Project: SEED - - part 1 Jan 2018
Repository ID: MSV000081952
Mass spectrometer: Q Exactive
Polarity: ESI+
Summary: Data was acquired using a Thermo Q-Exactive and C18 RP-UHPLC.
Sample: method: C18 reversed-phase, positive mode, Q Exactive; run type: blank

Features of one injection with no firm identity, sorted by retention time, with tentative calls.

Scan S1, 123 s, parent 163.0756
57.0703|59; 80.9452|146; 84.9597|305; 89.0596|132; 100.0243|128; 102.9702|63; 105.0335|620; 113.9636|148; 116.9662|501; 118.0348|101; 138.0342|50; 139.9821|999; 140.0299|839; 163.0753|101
Tentative composition C10H11O2+. Some main peaks are unassigned, so the spectrum may be mixed.

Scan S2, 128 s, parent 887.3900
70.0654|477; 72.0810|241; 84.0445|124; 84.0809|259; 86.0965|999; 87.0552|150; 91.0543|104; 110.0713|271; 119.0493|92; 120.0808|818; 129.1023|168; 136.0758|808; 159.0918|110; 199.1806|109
No formula scored well. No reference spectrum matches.

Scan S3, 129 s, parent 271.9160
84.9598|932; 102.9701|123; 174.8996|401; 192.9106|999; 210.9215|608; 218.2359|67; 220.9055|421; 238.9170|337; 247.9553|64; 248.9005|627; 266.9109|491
Likely inorganic or metal-containing ion. Confidence 0.80.

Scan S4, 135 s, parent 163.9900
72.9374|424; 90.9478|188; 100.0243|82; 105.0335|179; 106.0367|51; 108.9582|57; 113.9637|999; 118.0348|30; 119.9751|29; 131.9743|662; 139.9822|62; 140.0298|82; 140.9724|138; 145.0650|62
Likely inorganic or metal-containing ion. Confidence 0.80.

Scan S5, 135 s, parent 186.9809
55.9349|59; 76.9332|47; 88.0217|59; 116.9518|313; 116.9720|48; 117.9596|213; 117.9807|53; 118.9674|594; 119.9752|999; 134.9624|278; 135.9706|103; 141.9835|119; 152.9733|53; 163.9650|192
Likely inorganic or metal-containing ion. Confidence 0.80.

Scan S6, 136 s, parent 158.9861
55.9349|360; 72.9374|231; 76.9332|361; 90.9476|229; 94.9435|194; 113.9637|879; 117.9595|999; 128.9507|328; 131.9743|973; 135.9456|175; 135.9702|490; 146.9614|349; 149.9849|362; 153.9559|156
Likely inorganic or metal-containing ion. Confidence 0.80.

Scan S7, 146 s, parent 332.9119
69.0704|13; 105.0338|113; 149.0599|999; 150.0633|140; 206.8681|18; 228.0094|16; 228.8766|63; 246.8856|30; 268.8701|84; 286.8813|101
Likely inorganic or metal-containing ion. Confidence 0.80.

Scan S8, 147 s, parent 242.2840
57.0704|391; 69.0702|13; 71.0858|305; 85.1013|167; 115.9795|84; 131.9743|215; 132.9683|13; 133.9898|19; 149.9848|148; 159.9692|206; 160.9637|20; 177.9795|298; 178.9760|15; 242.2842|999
Ion formula C16H36N+; adduct and structure open. A better scan would help confirm this.

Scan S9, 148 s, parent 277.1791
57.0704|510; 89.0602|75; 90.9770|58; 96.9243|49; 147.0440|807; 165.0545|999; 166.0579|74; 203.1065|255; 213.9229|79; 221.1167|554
Tentatively 3,5-Di-tert-butyl-4-hydroxycinnamic acid, (E)-, CC(C)(C)c1cc(C=CC(=O)O)cc(C(C)(C)C)c1O or a related isomer (C17H24O3, [M+H]+). Likely class: Cinnamic acids and derivatives. Confidence 0.52.
Structure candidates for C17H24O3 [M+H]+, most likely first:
- 3,5-Di-tert-butyl-4-hydroxycinnamic acid, (E)-, CC(C)(C)c1cc(C=CC(=O)O)cc(C(C)(C)C)c1O, p=0.41
- 6,8-ditert-butyl-2-hydroxy-2,3-dihydrochromen-4-one, CC(C)(C)c1cc2c(c(C(C)(C)C)c1)OC(O)CC2=O, p=0.04
- other, p=0.55
Fragment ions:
- 57.0704 C4H9+
- 147.0440 C9H7O2+
- 165.0545 C9H9O3+
- 203.1065 C13H15O2+ (C4H10O lost)
- 221.1167 C13H17O3+ (C4H8 lost)

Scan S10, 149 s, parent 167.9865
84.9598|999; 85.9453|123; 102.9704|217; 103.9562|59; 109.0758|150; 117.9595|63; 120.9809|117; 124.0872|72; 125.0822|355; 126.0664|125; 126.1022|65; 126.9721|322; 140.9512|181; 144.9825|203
Likely inorganic or metal-containing ion. Confidence 0.80.

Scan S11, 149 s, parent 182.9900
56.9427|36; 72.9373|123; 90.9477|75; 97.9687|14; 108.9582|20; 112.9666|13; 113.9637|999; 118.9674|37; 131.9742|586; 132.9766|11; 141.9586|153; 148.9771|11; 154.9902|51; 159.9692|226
Likely inorganic or metal-containing ion. Confidence 0.80.

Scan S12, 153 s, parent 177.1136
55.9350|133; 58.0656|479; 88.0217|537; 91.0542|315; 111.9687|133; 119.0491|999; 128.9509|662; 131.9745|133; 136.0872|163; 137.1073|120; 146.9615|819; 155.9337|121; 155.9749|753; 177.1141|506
Tentative composition C9H13N4+. The call may need more than this one scan. Some main peaks are unassigned, so the spectrum may be mixed.

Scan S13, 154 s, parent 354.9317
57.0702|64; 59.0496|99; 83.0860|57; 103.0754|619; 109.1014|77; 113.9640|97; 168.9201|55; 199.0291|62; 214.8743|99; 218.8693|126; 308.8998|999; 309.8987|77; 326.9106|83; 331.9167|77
Likely inorganic or metal-containing ion. Confidence 0.80.

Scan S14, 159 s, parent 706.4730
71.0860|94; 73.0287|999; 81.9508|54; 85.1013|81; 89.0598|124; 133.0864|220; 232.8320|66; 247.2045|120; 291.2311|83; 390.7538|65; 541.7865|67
Ion C36H68NO12+, likely [M+NH4]+ of C36H64O12; structure open. A better scan would help confirm this. Confidence 0.86.
Structure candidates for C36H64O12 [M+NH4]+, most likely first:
- CCCCCCCCCc1ccc(OCCOCCOCCOCCOCCOCCOCCOCCOCCOCCOC=O)cc1 (in silico), p=0.12
- CCCCCCCCCc1ccc(OCCOCCOCCOCCOCCOCCOCCOCCOCCOCC(=O)OC)cc1, p=0.06
- CCCCCCCCCc1ccc(OCCOCCOCCOCCOCCOCCOCCOCCOCCOCCC(=O)O)cc1, p=0.06
- other, p=0.76
Fragment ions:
- 71.0860 C5H11+
- 73.0287 C3H5O2+
- 85.1013 C6H13+
- 89.0598 C4H9O2+
- 133.0864 C6H13O3+
- 291.2311 C19H31O2+

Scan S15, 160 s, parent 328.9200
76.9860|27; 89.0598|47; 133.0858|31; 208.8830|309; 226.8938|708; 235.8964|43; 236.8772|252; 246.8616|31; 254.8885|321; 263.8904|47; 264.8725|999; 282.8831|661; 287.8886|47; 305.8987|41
Likely inorganic or metal-containing ion. Confidence 0.80.
